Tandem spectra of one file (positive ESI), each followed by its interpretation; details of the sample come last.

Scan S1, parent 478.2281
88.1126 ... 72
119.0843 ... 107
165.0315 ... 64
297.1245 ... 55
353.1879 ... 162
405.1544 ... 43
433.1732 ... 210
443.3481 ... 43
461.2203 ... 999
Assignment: Losses from the precursor: C2H7N to 433.1732. Fragments with one fitting formula: 88.1126 C5H14N+. No formula scored well. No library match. RT = 0.9 min

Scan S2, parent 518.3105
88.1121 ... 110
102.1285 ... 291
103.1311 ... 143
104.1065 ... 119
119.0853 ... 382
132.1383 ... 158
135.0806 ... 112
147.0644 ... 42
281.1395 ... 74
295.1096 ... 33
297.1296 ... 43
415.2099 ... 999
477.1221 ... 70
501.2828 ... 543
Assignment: Fragments with one fitting formula: 132.1383 C7H18NO+, 119.0853 C9H11+, 104.1065 C5H14NO+, 102.1285 C6H16N+, 88.1121 C5H14N+. No formula scored well. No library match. RT = 0.7 min

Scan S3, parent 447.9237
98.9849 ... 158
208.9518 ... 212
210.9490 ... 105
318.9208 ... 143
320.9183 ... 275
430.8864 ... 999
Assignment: Likely inorganic or metal-containing ion. (p = 0.80). RT = 0.8 min

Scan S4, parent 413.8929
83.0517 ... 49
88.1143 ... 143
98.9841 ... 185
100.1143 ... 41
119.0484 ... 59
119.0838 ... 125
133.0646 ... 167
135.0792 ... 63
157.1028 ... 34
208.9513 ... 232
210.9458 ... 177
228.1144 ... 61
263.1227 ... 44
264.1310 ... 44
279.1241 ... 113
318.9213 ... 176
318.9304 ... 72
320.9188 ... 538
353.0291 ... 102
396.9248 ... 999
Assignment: Likely inorganic or metal-containing ion. (p = 0.80). RT = 0.7 min

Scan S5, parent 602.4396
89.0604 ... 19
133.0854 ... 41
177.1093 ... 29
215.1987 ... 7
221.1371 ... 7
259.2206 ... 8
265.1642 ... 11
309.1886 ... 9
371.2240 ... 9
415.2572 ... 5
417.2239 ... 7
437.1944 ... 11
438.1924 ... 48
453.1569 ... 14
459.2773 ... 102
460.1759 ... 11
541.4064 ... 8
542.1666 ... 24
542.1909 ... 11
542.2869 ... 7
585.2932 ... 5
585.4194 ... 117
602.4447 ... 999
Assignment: [M+NH4]+ of C29H60O11; best candidate, uncertain: CCCCCCCCCOCCOCCOCCOCCOCCOCCOCCOCCOCCOCCO. (p = 0.53). RT = 0.8 min.
Annotated peaks: 602.4447 = precursor; 585.4194 = C29H61O11+; 459.2773 = C20H43O11+; 265.1642 = C12H25O6+; 221.1371 = C10H21O5+; 133.0854 = C6H13O3+; 89.0604 = C4H9O2+
Possible structures for C29H60O11 [M+NH4]+ (probability): CCCCCCCCCOCCOCCOCCOCCOCCOCCOCCOCCOCCOCCO (53%); not listed (47%)

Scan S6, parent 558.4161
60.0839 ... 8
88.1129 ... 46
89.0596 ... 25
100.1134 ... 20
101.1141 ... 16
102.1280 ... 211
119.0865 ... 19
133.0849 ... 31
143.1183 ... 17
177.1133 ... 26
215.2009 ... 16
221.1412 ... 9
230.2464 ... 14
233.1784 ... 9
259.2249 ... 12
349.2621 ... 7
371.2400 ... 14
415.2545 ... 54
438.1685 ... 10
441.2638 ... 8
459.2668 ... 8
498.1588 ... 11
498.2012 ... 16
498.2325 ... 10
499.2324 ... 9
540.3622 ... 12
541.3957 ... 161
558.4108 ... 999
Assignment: Fragments with one fitting formula: 143.1183 C7H15N2O+, 119.0865 C9H11+, 102.1280 C6H16N+, 89.0596 C4H9O2+, 88.1129 C5H14N+. No formula scored well. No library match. RT = 0.9 min

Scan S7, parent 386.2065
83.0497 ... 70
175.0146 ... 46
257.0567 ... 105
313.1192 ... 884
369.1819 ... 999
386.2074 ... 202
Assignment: Best ion formula, uncertain: C19H33NO5P+. (p = 0.57). RT = 0.7 min.
Annotated peaks: 386.2074 = precursor; 369.1819 = C19H30O5P+; 313.1192 = C15H22O5P+; 257.0567 = C11H14O5P+; 175.0146 = C6H8O4P+; 83.0497 = C5H7O+

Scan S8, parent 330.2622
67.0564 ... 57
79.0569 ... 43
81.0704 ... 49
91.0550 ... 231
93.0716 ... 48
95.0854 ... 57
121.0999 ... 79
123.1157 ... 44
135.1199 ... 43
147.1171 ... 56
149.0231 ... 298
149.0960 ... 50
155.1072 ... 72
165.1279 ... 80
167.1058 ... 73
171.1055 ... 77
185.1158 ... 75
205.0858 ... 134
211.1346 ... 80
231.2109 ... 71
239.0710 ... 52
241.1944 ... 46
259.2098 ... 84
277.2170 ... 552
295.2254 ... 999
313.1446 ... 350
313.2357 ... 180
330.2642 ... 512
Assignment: Best ion formula, uncertain: C18H36NO4+. The call may need more than this one scan. (p = 0.67). RT = 0.6 min.
Annotated peaks: 330.2642 = precursor; 313.2357 = C18H33O4+; 295.2254 = C18H31O3+; 277.2170 = C18H29O2+; 241.1944 = C18H25+; 231.2109 = C17H27+; 167.1058 = C10H15O2+; 165.1279 = C11H17O+; 155.1072 = C9H15O2+; 149.0960 = C10H13O+; 147.1171 = C11H15+; 95.0854 = C7H11+; 91.0550 = C7H7+; 81.0704 = C6H9+

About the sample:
Sample origin: Rattus norvegicus
This injection: strain: low capacity runner (LCR); time: 126 week of age; material: plasma; method: RP LC-QTOF; treatment: untrained control; sex: Male
Study: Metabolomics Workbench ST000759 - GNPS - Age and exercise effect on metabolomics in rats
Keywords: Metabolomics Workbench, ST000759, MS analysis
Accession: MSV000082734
